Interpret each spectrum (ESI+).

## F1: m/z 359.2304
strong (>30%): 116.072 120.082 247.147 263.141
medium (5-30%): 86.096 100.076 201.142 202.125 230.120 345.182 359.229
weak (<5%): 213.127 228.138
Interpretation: Tentative composition C16H31N4O5+. Retention 2.6 min.
Peaks: 86.096 C5H12N+; 100.076 C5H10NO+; 116.072 C5H10NO2+; 120.082 C8H10N+; 201.142 C13H17N2+; 202.125 C13H16NO+; 230.120 C14H16NO2+; 247.147 C14H19N2O2+; 263.141 C14H19N2O3+ loss of C2H12N2O2; 359.229 C16H31N4O5+ precursor

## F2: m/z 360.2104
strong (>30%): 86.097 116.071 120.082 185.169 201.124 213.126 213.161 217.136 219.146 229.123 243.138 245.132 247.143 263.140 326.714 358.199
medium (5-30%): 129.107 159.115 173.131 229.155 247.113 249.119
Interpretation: C16H30N3O6+; most likely C16H29N3O6 as [M+H]+. No structure assigned. A better scan would help confirm this. Retention 2.4 min.
Peaks: 86.097 C5H12N+; 116.071 C5H10NO2+; 120.082 C8H10N+; 159.115 C7H15N2O2+; 173.131 C8H17N2O2+; 201.124 C9H17N2O3+; 213.126 C10H17N2O3+; 213.161 C11H21N2O2+; 217.136 C13H17N2O+; 229.155 C11H21N2O3+; 243.138 C11H19N2O4+; 245.132 C14H17N2O2+; 263.140 C14H19N2O3+ loss of C2H11NO3

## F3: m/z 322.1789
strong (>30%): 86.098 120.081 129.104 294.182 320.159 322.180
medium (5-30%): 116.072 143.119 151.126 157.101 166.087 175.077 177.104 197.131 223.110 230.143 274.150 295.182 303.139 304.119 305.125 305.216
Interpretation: Tentative composition C16H24N3O4+. A better scan would help confirm this. Retention 2.5 min.
Peaks: 86.098 C5H12N+; 116.072 C5H10NO2+; 120.081 C8H10N+; 129.104 C6H13N2O+; 143.119 C7H15N2O+; 151.126 C9H15N2+; 157.101 C12H13+; 166.087 C9H12NO2+; 175.077 C11H11O2+; 177.104 C10H13N2O+; 197.131 C10H17N2O2+; 223.110 C11H15N2O3+ loss of C5H9NO; 294.182 C15H24N3O3+ loss of CO; 322.180 C16H24N3O4+ precursor

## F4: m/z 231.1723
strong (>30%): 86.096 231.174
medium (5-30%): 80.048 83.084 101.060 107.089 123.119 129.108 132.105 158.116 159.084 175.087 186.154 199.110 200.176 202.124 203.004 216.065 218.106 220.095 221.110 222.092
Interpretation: Tentative composition C11H23N2O3+. A better scan would help confirm this. Retention 2.6 min.

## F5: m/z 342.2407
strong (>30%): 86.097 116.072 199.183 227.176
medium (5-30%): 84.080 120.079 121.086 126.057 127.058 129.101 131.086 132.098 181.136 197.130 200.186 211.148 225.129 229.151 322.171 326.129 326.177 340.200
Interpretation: Tentative composition C17H32N3O4+. Retention 2.5 min.
Peaks: 84.080 C5H10N+; 86.097 C5H12N+; 116.072 C5H10NO2+; 121.086 C5H13O3+; 126.057 C6H8NO2+; 129.101 C6H13N2O+; 131.086 C10H11+; 181.136 C10H17N2O+; 197.130 C10H17N2O2+; 199.183 C11H23N2O+; 211.148 C16H19+; 227.176 C12H23N2O2+
Ranked candidates for C17H31N3O4 [M+H]+: Leu-Leu-Pro, CC(C)CC(N)C(=O)NC(CC(C)C)C(=O)N1CCCC1C(=O)O (0.21); Ile-Leu-Pro, CCC(C)C(N)C(=O)NC(CC(C)C)C(=O)N1CCCC1C(=O)O (0.12); Ile-Ile-Pro, CCC(C)C(N)C(=O)NC(C(=O)N1CCCC1C(=O)O)C(C)CC (0.12); Leu-Ile-Pro, CCC(C)C(NC(=O)C(N)CC(C)C)C(=O)N1CCCC1C(=O)O (0.09); none of these (0.46)

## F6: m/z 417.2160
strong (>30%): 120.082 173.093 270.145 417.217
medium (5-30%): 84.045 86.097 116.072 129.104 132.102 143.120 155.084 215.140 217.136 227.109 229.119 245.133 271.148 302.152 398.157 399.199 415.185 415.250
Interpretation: Tentative composition C21H29N4O5+. Retention 2.4 min.
Peaks: 84.045 C4H6NO+; 86.097 C5H12N+; 116.072 C5H10NO2+; 120.082 C8H10N+; 129.104 C6H13N2O+; 143.120 C7H15N2O+; 155.084 C7H11N2O2+; 173.093 C7H13N2O3+; 215.140 C10H19N2O3+; 217.136 C13H17N2O+; 227.109 C15H15O2+; 229.119 C10H17N2O4+; 270.145 C12H20N3O4+; 302.152 C16H20N3O3+; 417.217 C21H29N4O5+ precursor
Ranked candidates for C21H28N4O5 [M+H]+: NC(Cc1ccccc1)C(=O)N1CCCC1C(=O)NCC(=O)N1CCCC1C(=O)O (0.21); O=C(O)CNC(=O)C1CCCN1C(=O)C(Cc1ccccc1)NC(=O)C1CCCN1 (0.09); O=C(NC(Cc1ccccc1)C(=O)NCC(=O)N1CCCC1C(=O)O)C1CCCN1 (in silico) (0.03); none of these (0.67)

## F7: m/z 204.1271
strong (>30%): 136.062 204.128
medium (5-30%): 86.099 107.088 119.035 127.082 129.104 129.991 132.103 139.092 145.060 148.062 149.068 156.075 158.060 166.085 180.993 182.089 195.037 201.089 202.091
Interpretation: Tentative composition C10H14N5+. A better scan would help confirm this. Retention 2.5 min.

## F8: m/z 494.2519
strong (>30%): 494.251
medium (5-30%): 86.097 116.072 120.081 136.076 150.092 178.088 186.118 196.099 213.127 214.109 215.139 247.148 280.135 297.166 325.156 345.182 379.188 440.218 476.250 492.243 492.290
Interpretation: Mass differences fit 3 H2O to 440.218. Small ions: 116.072 C5H10NO2+, 86.097 C5H12N+. Commonly read as 86.097 (leucine or isoleucine immonium), though other structures fit. Retention 2.6 min.

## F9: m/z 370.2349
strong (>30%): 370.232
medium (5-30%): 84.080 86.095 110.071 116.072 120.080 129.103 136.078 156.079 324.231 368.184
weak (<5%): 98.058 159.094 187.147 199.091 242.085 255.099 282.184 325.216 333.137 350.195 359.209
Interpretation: Tentative composition C18H32N3O5+. Retention 2.5 min.
Peaks: 84.080 C5H10N+; 110.071 C5H8N3+; 116.072 C5H10NO2+; 120.080 C8H10N+; 129.103 C6H13N2O+; 136.078 C8H10NO+; 156.079 C6H10N3O2+; 159.094 C10H11N2+; 255.099 C11H15N2O5+; 282.184 C14H24N3O3+ loss of C4H8O2; 324.231 C17H30N3O3+ loss of CH2O2; 325.216 C17H29N2O4+ loss of CH3NO; 370.232 C18H32N3O5+ precursor

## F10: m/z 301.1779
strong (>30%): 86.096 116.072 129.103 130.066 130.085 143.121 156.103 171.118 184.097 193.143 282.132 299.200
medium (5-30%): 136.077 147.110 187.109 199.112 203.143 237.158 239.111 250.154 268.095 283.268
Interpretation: Tentative composition C14H25N2O5+. Another ion of the same compound would help confirm this. Retention 2.4 min.
Peaks: 86.096 C5H12N+; 116.072 C5H10NO2+; 129.103 C6H13N2O+; 130.066 C9H8N+; 136.077 C8H10NO+; 156.103 C8H14NO2+; 171.118 C13H15+; 184.097 C9H14NO3+; 187.109 C8H15N2O3+; 193.143 C9H21O4+

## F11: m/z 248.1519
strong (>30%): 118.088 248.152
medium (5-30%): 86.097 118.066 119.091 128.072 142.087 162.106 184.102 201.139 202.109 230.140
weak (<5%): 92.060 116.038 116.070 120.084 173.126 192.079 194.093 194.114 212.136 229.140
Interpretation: C11H22NO5+; most likely C11H21NO5 as [M+H]+. No structure assigned. A better scan would help confirm this. Retention 2.6 min.
Peaks: 86.097 C5H12N+; 116.070 C5H10NO2+; 118.066 C8H8N+; 118.088 C5H12NO2+; 128.072 C6H10NO2+; 142.087 C7H12NO2+; 202.109 C9H16NO4+ loss of C2H6O; 230.140 C11H20NO4+ loss of H2O; 248.152 C11H22NO5+ precursor

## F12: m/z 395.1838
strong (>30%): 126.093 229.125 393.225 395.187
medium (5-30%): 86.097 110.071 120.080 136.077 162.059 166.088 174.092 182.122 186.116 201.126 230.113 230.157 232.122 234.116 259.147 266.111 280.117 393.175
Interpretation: Small ions: 86.097 C5H12N+. Commonly read as 86.097 (leucine or isoleucine immonium), though other structures fit. Retention 2.5 min.

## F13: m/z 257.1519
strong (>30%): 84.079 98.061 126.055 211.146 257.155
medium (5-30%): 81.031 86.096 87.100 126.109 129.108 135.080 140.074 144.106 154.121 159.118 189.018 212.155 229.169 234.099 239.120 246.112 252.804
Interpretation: C12H21N2O4+; most likely C12H20N2O4 as [M+H]+. No structure assigned. A better scan would help confirm this. Retention 2.5 min.
Peaks: 86.096 C5H12N+; 98.061 C5H8NO+; 126.055 C6H8NO2+; 135.080 C9H11O+; 211.146 C11H19N2O2+ loss of CH2O2; 257.155 C12H21N2O4+ precursor

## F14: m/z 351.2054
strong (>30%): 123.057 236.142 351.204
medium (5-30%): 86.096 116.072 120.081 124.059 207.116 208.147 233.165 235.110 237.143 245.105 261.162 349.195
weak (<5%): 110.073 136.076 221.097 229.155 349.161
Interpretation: Tentative composition C17H27N4O4+. Retention 2.4 min.
Peaks: 86.096 C5H12N+; 110.073 C5H8N3+; 116.072 C5H10NO2+; 120.081 C8H10N+; 123.057 C6H7N2O+; 136.076 C8H10NO+; 207.116 C11H15N2O2+; 208.147 C11H18N3O+; 229.155 C11H21N2O3+; 235.110 C12H15N2O3+; 236.142 C12H18N3O2+; 261.162 C15H21N2O2+ loss of C2H6N2O2; 351.204 C17H27N4O4+ precursor

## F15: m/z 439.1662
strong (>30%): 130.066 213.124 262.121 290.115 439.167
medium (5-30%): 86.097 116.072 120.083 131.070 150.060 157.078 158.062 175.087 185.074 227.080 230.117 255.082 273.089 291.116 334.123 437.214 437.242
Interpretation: C19H27N4O6S+; most likely C19H26N4O6S as [M+H]+. No structure assigned. A better scan would help confirm this. Retention 2.4 min.
Peaks: 86.097 C5H12N+; 116.072 C5H10NO2+; 120.083 C8H10N+; 130.066 C9H8N+; 150.060 C5H12NO2S+; 157.078 C10H9N2+; 158.062 C10H8NO+; 175.087 C10H11N2O+; 213.124 C10H17N2O3+; 255.082 C11H15N2O3S+; 290.115 C14H16N3O4+; 439.167 C19H27N4O6S+ precursor

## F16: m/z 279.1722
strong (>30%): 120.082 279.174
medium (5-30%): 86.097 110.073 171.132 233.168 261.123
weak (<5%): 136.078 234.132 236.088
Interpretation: Tentatively Phenylalanylisoleucine, CCC(C)C(NC(=O)C(N)Cc1ccccc1)C(=O)O or a related isomer (C15H22N2O3, [M+H]+). Likely class: Carboxylic acids and derivatives. Retention 2.6 min.
Peaks: 86.097 C5H12N+; 120.082 C8H10N+; 136.078 C8H10NO+; 233.168 C14H21N2O+ loss of CH2O2; 279.174 C15H23N2O3+ precursor
Ranked candidates for C15H22N2O3 [M+H]+: Phenylalanylisoleucine, CCC(C)C(NC(=O)C(N)Cc1ccccc1)C(=O)O (0.14); H-Phe-Leu-OH, CC(C)CC(NC(=O)C(N)Cc1ccccc1)C(=O)O (0.09); none of these (0.77)

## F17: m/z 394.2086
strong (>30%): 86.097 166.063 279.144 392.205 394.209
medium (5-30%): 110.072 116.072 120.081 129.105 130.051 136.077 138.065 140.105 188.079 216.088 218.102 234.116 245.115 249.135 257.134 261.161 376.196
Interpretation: Tentative composition C18H28N5O5+. A better scan would help confirm this. Retention 2.4 min.
Peaks: 86.097 C5H12N+; 110.072 C5H8N3+; 116.072 C5H10NO2+; 120.081 C8H10N+; 129.105 C6H13N2O+; 130.051 C5H8NO3+; 136.077 C8H10NO+; 138.065 C6H8N3O+; 166.063 C7H8N3O2+; 188.079 C5H10N5O3+; 245.115 C10H17N2O5+; 249.135 C12H17N4O2+; 261.161 C15H21N2O2+

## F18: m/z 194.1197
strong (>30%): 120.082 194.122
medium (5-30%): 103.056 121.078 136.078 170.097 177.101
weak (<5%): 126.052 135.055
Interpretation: Mass differences fit C3H9NO2 to 103.056. Tentative formulas, best first: C11H16NO2+ (score 0.39, explains 40%). Retention 2.5 min.

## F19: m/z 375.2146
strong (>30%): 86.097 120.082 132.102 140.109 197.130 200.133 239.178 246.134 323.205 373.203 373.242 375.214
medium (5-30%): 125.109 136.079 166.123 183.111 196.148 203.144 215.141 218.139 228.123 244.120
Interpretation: Tentative composition C17H31N2O7+. A better scan would help confirm this. Retention 2.5 min.
Peaks: 86.097 C5H12N+; 120.082 C8H10N+; 125.109 C7H13N2+; 132.102 C6H14NO2+; 140.109 C8H14NO+; 166.123 C10H16NO+; 197.130 C10H17N2O2+; 203.144 C14H19O+; 215.141 C10H19N2O3+; 218.139 C10H20NO4+; 228.123 C11H18NO4+; 239.178 C13H23N2O2+; 244.120 C11H18NO5+; 246.134 C11H20NO5+; 375.214 C17H31N2O7+ precursor

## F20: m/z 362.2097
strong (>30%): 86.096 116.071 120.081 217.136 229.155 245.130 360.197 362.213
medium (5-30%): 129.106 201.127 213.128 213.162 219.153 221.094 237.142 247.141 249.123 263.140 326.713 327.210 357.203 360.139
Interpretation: C19H28N3O4+; most likely C19H27N3O4 as [M+H]+. No structure assigned. A better scan would help confirm this. Retention 2.5 min.
Peaks: 86.096 C5H12N+; 116.071 C5H10NO2+; 120.081 C8H10N+; 213.162 C11H21N2O2+; 217.136 C13H17N2O+; 219.153 C13H19N2O+; 221.094 C11H13N2O3+; 229.155 C11H21N2O3+; 237.142 C16H17N2+; 245.130 C14H17N2O2+; 249.123 C13H17N2O3+; 263.140 C14H19N2O3+ loss of C5H9NO; 362.213 C19H28N3O4+ precursor
Ranked candidates for C19H27N3O4 [M+H]+: Val-Phe-Pro, CC(C)C(N)C(=O)NC(Cc1ccccc1)C(=O)N1CCCC1C(=O)O (0.08); Phe-Val-Pro, CC(C)C(NC(=O)C(N)Cc1ccccc1)C(=O)N1CCCC1C(=O)O (0.07); Phe-Pro-Val, CC(C)C(NC(=O)C1CCCN1C(=O)C(N)Cc1ccccc1)C(=O)O (0.06); CCCC(N)C(=O)NC(Cc1ccccc1)C(=O)N1CCCC1C(=O)O (in silico) (0.04); none of these (0.75)

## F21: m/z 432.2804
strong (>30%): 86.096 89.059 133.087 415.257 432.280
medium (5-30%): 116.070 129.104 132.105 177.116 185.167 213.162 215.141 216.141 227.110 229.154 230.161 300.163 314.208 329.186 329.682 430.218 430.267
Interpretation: The ion is C18H42NO10+. Likely class: Organooxygen compounds. A better scan would help confirm this. Retention 2.6 min.
Peaks: 89.059 C4H9O2+; 133.087 C6H13O3+; 216.141 C14H18NO+; 227.110 C15H15O2+; 415.257 C18H39O10+ loss of NH3; 432.280 C18H42NO10+ precursor

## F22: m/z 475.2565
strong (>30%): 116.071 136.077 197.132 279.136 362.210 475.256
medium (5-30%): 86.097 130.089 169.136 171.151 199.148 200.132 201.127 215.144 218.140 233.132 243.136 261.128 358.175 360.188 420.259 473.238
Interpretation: C24H35N4O6+; most likely C24H34N4O6 as [M+H]+. No structure assigned. A better scan would help confirm this. Retention 2.4 min.
Peaks: 86.097 C5H12N+; 116.071 C5H10NO2+; 136.077 C8H10NO+; 169.136 C9H17N2O+; 171.151 C9H19N2O+; 215.144 C15H19O+; 218.140 C10H20NO4+; 243.136 C11H19N2O4+; 279.136 C14H19N2O4+; 358.175 C19H24N3O4+; 362.210 C19H28N3O4+; 475.256 C24H35N4O6+ precursor
Ranked candidates for C24H34N4O6 [M+H]+: CC(C)C(N)C(=O)N1CCCC1C(=O)NC(Cc1ccc(O)cc1)C(=O)N1CCCC1C(=O)O (in silico) (0.07); CC(C)C(NC(=O)C1CCCN1C(=O)C(N)Cc1ccc(O)cc1)C(=O)N1CCCC1C(=O)O (in silico) (0.03); CC(C)C(NC(=O)C1CCCN1)C(=O)NC(Cc1ccc(O)cc1)C(=O)N1CCCC1C(=O)O (in silico) (0.03); none of these (0.87)

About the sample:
Source: Mus musculus
Mass spectrometer: maXis
Preparation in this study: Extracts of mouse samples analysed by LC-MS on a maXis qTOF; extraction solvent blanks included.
Genotype: Cd8a knockout
Model: MUP-uPA
Title: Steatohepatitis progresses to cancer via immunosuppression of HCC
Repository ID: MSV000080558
